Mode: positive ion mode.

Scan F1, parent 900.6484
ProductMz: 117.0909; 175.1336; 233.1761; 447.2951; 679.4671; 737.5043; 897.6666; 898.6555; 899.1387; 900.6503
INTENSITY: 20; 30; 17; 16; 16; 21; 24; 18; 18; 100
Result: Fragments with one fitting formula: 117.0909 C6H13O2+. Observed at 557 s.

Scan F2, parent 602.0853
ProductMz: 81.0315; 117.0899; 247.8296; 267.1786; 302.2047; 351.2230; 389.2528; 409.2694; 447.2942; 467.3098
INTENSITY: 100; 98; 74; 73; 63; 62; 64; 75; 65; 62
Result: No confident match or formula. Observed at 562 s.

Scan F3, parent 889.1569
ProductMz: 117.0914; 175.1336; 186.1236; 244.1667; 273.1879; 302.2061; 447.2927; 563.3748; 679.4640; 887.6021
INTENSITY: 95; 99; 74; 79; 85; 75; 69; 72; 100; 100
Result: Fragments with one fitting formula: 117.0914 C6H13O2+. Observed at 565 s.

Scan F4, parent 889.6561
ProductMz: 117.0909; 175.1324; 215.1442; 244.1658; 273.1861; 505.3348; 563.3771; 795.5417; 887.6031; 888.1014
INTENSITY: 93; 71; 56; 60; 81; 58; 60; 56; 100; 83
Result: Fragments with one fitting formula: 117.0909 C6H13O2+. Observed at 563 s.

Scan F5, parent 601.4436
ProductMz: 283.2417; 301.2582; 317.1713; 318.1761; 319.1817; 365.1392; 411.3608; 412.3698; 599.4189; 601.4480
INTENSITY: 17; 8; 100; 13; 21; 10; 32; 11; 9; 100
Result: Tentative composition C37H61O6+. This scan alone may not settle the call. Observed at 553 s.

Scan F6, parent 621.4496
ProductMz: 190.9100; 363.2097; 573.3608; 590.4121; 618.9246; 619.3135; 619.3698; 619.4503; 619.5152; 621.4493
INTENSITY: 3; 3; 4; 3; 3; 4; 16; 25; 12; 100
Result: Tentative composition C38H62NaO5+. This ion alone may not settle the call. Observed at 551 s.

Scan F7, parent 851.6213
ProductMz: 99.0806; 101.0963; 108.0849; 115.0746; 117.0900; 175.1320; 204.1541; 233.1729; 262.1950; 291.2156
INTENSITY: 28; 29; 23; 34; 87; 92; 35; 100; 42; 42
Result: Fragments with one fitting formula: 101.0963 C6H13O+, 99.0806 C6H11O+. Observed at 549 s.

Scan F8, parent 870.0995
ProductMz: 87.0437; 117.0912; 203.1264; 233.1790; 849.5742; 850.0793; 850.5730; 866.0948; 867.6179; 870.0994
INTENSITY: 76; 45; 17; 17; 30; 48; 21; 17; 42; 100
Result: Fragments with one fitting formula: 117.0912 C6H13O2+, 87.0437 C4H7O2+. Observed at 563 s.

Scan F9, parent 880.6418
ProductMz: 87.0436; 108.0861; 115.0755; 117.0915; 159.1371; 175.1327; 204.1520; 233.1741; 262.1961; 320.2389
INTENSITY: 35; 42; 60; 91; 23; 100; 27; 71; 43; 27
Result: Fragments with one fitting formula: 117.0915 C6H13O2+, 115.0755 C6H11O2+, 87.0436 C4H7O2+. Observed at 559 s.

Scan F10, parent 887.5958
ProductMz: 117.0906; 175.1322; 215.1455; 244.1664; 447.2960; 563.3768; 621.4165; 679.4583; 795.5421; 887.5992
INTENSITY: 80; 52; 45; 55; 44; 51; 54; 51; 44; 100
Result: Fragments with one fitting formula: 117.0906 C6H13O2+. Observed at 565 s.

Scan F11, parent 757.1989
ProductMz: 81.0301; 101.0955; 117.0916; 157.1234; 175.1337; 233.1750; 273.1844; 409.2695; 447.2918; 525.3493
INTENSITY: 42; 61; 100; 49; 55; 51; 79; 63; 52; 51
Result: Unknown. Observed at 565 s.

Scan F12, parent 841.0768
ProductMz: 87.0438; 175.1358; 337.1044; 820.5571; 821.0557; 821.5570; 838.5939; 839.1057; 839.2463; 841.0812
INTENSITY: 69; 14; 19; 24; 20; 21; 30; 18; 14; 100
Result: Fragments with one fitting formula: 87.0438 C4H7O2+. Observed at 553 s.

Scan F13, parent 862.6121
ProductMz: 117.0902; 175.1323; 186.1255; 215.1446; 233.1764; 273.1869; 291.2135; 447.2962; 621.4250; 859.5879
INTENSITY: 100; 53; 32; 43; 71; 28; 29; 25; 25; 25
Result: Unassigned. Observed at 545 s.

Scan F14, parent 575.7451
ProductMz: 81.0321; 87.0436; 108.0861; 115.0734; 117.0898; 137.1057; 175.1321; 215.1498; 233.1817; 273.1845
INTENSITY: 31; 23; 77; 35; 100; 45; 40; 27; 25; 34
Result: Fragments with one fitting formula: 87.0436 C4H7O2+. Observed at 550 s.

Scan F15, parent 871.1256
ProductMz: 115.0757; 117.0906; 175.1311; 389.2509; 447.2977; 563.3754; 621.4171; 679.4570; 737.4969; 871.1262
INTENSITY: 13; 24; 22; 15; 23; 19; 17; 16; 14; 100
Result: Fragments with one fitting formula: 117.0906 C6H13O2+, 115.0757 C6H11O2+. Observed at 546 s.

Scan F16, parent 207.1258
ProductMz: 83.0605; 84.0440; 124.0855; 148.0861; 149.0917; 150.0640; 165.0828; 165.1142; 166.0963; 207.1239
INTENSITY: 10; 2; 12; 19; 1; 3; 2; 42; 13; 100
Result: Mass differences fit C2H2O to 165.1142. Fragments with one fitting formula: 83.0605 C4H7N2+. Observed at 557 s.

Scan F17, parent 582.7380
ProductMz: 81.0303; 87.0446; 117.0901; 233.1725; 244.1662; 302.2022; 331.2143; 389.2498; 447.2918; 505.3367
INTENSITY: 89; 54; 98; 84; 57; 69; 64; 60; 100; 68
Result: Fragments with one fitting formula: 87.0446 C4H7O2+. Observed at 549 s.

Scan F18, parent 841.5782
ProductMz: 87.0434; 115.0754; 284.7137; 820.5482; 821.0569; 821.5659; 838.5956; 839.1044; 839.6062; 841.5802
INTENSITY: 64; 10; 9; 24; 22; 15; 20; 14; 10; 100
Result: Fragments with one fitting formula: 115.0754 C6H11O2+, 87.0434 C4H7O2+. Observed at 552 s.

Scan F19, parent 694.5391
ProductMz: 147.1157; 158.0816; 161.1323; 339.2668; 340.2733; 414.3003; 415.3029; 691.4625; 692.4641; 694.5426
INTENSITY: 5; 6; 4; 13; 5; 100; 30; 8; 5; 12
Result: Tentatively CCCCCC=CCC=CCCCCCCCC(=O)OC1CCC2(C)C(CCC3C2CC(O)C2(C)C(C(C)CCC(=O)NCC(=O)O)CCC32)C1 or a related isomer (C44H73NO6, [M+H-H2O]+). Observed at 554 s.
Assigned peaks: 694.5426 precursor; 414.3003 C26H40NO3+; 339.2668 C24H35O+; 161.1323 C12H17+; 158.0816 C7H12NO3+; 147.1157 C11H15+
Ranked candidates for C44H73NO6 [M+H-H2O]+: 55% CCCCCC=CCC=CCCCCCCCC(=O)OC1CCC2(C)C(CCC3C2CC(O)C2(C)C(C(C)CCC(=O)NCC(=O)O)CCC32)C1; 45% not listed

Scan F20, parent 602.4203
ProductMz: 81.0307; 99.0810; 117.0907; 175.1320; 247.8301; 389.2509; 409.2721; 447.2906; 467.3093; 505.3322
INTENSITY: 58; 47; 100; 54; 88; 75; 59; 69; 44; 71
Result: Fragments with one fitting formula: 117.0907 C6H13O2+. Observed at 561 s.

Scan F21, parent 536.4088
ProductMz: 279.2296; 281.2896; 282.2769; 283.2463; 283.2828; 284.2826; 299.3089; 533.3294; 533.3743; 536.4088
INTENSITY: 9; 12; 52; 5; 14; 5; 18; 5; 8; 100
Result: Tentative composition C35H54NO3+. This scan alone may not settle the call. Observed at 554 s.

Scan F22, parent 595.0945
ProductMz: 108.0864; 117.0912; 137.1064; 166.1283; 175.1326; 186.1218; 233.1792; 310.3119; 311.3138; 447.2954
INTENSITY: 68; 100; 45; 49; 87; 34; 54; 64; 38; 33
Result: Fragments with one fitting formula: 117.0912 C6H13O2+. Observed at 560 s.

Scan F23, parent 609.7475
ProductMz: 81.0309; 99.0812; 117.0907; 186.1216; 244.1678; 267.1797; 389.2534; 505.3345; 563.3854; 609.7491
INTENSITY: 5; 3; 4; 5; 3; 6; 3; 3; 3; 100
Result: Fragments with one fitting formula: 117.0907 C6H13O2+. Observed at 560 s.

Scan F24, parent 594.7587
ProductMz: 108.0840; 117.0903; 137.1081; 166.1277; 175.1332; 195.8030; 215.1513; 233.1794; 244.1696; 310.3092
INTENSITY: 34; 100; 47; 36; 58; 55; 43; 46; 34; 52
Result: No confident match or formula. Observed at 561 s.

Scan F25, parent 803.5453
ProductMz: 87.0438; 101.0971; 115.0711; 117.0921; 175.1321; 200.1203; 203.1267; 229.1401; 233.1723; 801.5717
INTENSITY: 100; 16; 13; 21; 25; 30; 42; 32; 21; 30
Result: Tentative composition C48H76NaO8+. This scan alone may not settle the call. Observed at 544 s.
Assigned peaks: 229.1401 C10H22NaO4+; 203.1267 C10H19O4+; 200.1203 C14H16O+•; 175.1321 C9H19O3+; 87.0438 C4H7O2+

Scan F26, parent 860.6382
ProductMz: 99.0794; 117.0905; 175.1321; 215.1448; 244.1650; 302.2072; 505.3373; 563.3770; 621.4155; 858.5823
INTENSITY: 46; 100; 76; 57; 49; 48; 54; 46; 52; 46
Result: Unknown. Observed at 548 s.

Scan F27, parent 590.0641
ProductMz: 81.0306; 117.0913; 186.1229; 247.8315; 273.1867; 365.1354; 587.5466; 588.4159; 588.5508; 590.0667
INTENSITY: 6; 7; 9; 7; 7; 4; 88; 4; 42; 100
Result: Reads as inorganic or metal-containing ion. Observed at 548 s.

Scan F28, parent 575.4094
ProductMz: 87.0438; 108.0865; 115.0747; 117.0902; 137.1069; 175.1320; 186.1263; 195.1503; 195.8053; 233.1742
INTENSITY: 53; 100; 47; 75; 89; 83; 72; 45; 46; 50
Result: Fragments with one fitting formula: 137.1069 C8H13N2+, 87.0438 C4H7O2+. Observed at 549 s.

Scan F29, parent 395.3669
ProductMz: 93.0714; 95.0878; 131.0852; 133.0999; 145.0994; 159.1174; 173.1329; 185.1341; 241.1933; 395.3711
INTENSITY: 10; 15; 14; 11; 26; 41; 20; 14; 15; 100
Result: Fragments with one fitting formula: 173.1329 C13H17+, 131.0852 C10H11+. Observed at 557 s.

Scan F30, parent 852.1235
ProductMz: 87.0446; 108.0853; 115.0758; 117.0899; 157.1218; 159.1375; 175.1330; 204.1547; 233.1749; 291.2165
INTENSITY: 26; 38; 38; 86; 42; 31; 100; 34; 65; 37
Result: Fragments with one fitting formula: 115.0758 C6H11O2+, 87.0446 C4H7O2+. Observed at 548 s.

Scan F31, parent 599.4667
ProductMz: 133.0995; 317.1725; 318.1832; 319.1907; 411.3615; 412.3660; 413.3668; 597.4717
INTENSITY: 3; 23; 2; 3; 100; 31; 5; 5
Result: Tentative composition C38H63O5+. This scan alone may not settle the call. Observed at 551 s.
Assigned peaks: 411.3615 C29H47O+

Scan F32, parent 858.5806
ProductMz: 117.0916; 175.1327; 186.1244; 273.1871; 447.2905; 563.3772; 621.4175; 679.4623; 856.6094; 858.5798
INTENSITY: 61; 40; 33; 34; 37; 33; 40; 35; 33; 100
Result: No annotation. Observed at 552 s.

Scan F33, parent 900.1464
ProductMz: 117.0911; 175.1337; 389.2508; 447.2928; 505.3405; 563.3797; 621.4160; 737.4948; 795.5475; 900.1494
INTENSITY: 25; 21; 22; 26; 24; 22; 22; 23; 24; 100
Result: Fragments with one fitting formula: 117.0911 C6H13O2+. Observed at 558 s.

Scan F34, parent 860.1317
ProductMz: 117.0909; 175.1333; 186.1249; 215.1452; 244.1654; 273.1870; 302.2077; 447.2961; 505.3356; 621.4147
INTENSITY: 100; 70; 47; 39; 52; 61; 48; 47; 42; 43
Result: Fragments with one fitting formula: 117.0909 C6H13O2+. Observed at 549 s.

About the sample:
Source: Homo sapiens
Mass spectrometer: maXis
Study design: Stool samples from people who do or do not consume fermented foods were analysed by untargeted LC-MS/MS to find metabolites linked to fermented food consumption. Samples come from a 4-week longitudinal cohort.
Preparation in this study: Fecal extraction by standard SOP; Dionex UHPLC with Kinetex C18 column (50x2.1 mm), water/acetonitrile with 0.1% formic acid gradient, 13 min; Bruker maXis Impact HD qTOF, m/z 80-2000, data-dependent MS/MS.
This injection: material: feces
Dataset: Danone fermentation study
